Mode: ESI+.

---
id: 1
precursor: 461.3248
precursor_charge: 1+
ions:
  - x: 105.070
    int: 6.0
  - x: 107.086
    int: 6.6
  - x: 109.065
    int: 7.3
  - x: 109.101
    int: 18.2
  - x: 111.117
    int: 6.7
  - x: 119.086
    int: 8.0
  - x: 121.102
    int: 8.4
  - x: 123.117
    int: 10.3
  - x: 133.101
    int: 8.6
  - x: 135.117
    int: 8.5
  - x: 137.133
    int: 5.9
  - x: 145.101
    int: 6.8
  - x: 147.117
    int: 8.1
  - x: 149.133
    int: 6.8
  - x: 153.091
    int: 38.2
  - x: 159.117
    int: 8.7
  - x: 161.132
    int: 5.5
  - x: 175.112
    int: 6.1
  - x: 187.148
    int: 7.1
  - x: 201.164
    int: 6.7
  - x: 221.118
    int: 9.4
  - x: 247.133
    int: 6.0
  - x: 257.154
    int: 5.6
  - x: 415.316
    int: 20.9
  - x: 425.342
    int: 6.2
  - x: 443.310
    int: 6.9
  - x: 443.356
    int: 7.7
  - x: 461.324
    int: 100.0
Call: By mass alone: 161.132 C12H17+, 159.117 C12H15+, 149.133 C11H17+, 147.117 C11H15+, 145.101 C11H13+, 137.133 C10H17+, 135.117 C10H15+, 133.101 C10H13+, 123.117 C9H15+, 119.086 C9H11+, 111.117 C8H15+, 109.101 C8H13+, 109.065 C7H9O+, 107.086 C8H11+, 105.070 C8H9+. Formula: undetermined. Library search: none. Elutes at 389 s.

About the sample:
The study covers: Homo sapiens, Felis catus
Instrument: qExactive
Preparation in this study: Swabs extracted 2 h in 70% methanol, dried, redissolved in methanol; Vanquish UHPLC C18 Kinetex column, water/acetonitrile with 0.1% formic acid gradient, QExactive positive mode data-dependent MS/MS.
Study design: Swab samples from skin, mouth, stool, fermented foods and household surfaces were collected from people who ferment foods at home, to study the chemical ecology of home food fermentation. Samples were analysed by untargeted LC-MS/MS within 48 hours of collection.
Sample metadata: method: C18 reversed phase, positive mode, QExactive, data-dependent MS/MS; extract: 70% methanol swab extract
Project: Fermentation Festival Samples GNPS
